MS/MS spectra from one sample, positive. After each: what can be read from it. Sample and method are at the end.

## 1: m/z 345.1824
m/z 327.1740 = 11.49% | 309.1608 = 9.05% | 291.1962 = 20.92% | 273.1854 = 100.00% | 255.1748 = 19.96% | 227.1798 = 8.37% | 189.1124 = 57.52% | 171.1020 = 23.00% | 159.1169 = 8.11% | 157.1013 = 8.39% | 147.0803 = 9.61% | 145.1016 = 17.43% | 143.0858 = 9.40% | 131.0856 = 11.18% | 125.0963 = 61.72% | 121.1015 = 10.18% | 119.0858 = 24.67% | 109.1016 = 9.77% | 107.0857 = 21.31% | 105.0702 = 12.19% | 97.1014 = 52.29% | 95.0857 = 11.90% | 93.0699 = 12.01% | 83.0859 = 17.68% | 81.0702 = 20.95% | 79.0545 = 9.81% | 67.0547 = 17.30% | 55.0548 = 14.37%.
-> Best ion formula, uncertain: C18H30ClO4+. Another ion of the same compound would help confirm this. RT = 11.2 min.
Peak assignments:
m/z 55.0548 C4H7+
m/z 67.0547 C5H7+
m/z 79.0545 C6H7+
m/z 81.0702 C6H9+
m/z 83.0859 C6H11+
m/z 93.0699 C7H9+
m/z 95.0857 C7H11+
m/z 97.1014 C7H13+
m/z 105.0702 C8H9+
m/z 107.0857 C8H11+
m/z 109.1016 C8H13+
m/z 119.0858 C9H11+
m/z 121.1015 C9H13+
m/z 125.0963 C8H13O+
m/z 131.0856 C10H11+
m/z 143.0858 C11H11+
m/z 145.1016 C11H13+
m/z 147.0803 C10H11O+
m/z 157.1013 C12H13+
m/z 159.1169 C12H15+
m/z 171.1020 C9H15O3+
m/z 189.1124 C9H17O4+
m/z 227.1798 C17H23+
m/z 255.1748 C18H23O+ loss of H7ClO3
m/z 273.1854 C18H25O2+ loss of H5ClO2
m/z 291.1962 C18H27O3+ loss of H3ClO

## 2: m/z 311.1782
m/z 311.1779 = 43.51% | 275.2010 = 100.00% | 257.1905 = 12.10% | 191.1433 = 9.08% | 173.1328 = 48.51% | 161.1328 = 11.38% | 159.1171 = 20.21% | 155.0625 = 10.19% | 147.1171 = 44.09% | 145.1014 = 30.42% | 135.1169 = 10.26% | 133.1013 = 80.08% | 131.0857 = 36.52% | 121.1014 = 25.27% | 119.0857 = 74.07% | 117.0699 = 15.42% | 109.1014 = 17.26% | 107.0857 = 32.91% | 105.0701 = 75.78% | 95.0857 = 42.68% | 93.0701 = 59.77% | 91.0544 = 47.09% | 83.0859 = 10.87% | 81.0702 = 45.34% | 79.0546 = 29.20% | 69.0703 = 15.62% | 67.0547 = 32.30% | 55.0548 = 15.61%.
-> Best ion formula, uncertain: C18H28ClO2+. RT = 11.2 min.
Peak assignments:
m/z 55.0548 C4H7+
m/z 67.0547 C5H7+
m/z 69.0703 C5H9+
m/z 79.0546 C6H7+
m/z 81.0702 C6H9+
m/z 83.0859 C6H11+
m/z 91.0544 C7H7+
m/z 93.0701 C7H9+
m/z 95.0857 C7H11+
m/z 105.0701 C8H9+
m/z 107.0857 C8H11+
m/z 109.1014 C8H13+
m/z 117.0699 C9H9+
m/z 119.0857 C9H11+
m/z 121.1014 C9H13+
m/z 131.0857 C10H11+
m/z 133.1013 C10H13+
m/z 135.1169 C10H15+
m/z 145.1014 C11H13+
m/z 147.1171 C11H15+
m/z 155.0625 C9H12Cl+
m/z 159.1171 C12H15+
m/z 161.1328 C12H17+
m/z 173.1328 C13H17+
m/z 191.1433 C13H19O+
m/z 257.1905 C18H25O+ loss of H3ClO
m/z 275.2010 C18H27O2+ loss of HCl
m/z 311.1779 precursor

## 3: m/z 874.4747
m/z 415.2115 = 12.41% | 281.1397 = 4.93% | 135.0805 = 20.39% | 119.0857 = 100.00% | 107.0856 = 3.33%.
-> Small ions: 135.0805 C9H11O+, 119.0857 C9H11+. No formula scored well. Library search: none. RT = 11.2 min

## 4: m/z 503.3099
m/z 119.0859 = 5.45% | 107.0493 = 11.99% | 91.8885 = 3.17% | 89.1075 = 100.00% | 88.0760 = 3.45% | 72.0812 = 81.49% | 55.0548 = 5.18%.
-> Small ions: 119.0859 C9H11+, 107.0493 C7H7O+, 89.1075 C4H13N2+, 72.0812 C4H10N+, 55.0548 C4H7+. Candidate ion formulas, none certain: C21H48N2O9P+ 0.16. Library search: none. RT = 11.2 min

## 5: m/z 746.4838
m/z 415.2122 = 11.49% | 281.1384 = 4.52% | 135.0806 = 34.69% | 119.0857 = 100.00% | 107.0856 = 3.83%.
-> Candidate ion formulas, none certain: C42H68NO10+ 0.55. If right, neutral C42H67NO10, [M+H]+. If C42H68NO10+: assigned ions: 415.2122 C24H31O6+, 281.1384 C15H21O5+, 135.0806 C9H11O+, 119.0857 C9H11+. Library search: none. RT = 11.2 min

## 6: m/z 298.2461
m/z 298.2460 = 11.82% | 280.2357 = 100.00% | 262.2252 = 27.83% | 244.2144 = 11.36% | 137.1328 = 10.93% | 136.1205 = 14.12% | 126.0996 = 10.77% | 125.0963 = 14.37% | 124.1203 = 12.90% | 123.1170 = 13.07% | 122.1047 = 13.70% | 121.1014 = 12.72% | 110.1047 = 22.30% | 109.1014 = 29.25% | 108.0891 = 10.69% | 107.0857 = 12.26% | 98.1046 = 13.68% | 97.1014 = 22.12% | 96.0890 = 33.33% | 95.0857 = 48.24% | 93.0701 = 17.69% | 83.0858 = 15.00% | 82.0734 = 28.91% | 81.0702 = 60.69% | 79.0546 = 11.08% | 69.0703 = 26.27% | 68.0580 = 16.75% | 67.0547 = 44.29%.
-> Composition C18H33O3+; not identified further. The selected precursor is its M+1 isotope peak. RT = 11.2 min

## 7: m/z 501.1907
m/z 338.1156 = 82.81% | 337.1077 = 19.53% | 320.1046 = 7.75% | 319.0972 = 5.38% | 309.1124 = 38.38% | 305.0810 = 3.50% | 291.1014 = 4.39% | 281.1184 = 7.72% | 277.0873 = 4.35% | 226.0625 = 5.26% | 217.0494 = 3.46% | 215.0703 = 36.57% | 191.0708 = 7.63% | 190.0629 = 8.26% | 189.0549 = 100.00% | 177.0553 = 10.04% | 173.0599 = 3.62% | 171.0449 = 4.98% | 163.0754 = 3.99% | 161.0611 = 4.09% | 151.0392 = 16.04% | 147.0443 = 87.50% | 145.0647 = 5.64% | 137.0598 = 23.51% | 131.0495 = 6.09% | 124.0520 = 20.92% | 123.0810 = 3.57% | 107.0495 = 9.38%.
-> Candidate ion formulas, none certain: C30H29O7+ 0.67; C22H33N2O9S+ 0.17. If C30H29O7+: main product ions: 337.1077 C20H17O5+, 319.0972 C20H15O4+, 309.1124 C19H17O4+, 291.1014 C19H15O3+, 281.1184 C18H17O3+, 277.0873 C18H13O3+, 215.0703 C13H11O3+, 191.0708 C11H11O3+, 189.0549 C11H9O3+, 177.0553 C10H9O3+, 171.0449 C11H7O2+, 151.0392 C8H7O3+, 147.0443 C9H7O2+, 145.0647 C10H9O+, 137.0598 C8H9O2+, 131.0495 C9H7O+, 107.0495 C7H7O+. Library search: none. RT = 11.3 min

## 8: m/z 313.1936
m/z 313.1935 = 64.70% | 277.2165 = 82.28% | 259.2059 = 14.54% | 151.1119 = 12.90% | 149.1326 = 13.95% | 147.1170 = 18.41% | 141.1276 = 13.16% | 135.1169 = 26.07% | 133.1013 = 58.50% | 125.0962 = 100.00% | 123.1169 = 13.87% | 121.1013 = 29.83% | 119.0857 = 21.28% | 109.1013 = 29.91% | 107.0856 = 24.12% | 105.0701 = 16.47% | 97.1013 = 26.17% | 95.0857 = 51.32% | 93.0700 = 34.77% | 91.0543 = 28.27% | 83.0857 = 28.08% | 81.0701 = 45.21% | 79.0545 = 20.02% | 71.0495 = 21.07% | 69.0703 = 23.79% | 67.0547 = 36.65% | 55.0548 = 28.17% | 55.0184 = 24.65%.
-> Precursor loses HCl to 277.2165. Small ions: 151.1119 C10H15O+, 149.1326 C11H17+, 147.1170 C11H15+, 141.1276 C9H17O+, 135.1169 C10H15+, 133.1013 C10H13+, 125.0962 C8H13O+, 123.1169 C9H15+, 121.1013 C9H13+, 119.0857 C9H11+, 109.1013 C8H13+, 107.0856 C8H11+, 105.0701 C8H9+, 97.1013 C7H13+, 95.0857 C7H11+, 93.0700 C7H9+, 91.0543 C7H7+, 83.0857 C6H11+, 81.0701 C6H9+, 79.0545 C6H7+, 71.0495 C4H7O+, 69.0703 C5H9+, 67.0547 C5H7+, 55.0548 C4H7+, 55.0184 C3H3O+. No formula scored well. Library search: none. RT = 11.3 min

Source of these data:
Source given for the study: 818|Bacteroides thetaiotaomicron
Mass spectrometer: Q Exactive
Study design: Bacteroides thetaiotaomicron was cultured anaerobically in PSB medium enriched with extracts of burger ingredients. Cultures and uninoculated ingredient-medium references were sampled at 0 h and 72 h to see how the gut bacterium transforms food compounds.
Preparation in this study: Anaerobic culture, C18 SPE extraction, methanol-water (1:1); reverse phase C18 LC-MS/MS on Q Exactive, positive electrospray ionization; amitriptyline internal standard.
Sample: extract: C18 SPE, methanol-water (1:1); treatment: Pickles extract; method: C18 reverse phase, positive mode, Q Exactive; time: 0 h; medium: PSB
Project: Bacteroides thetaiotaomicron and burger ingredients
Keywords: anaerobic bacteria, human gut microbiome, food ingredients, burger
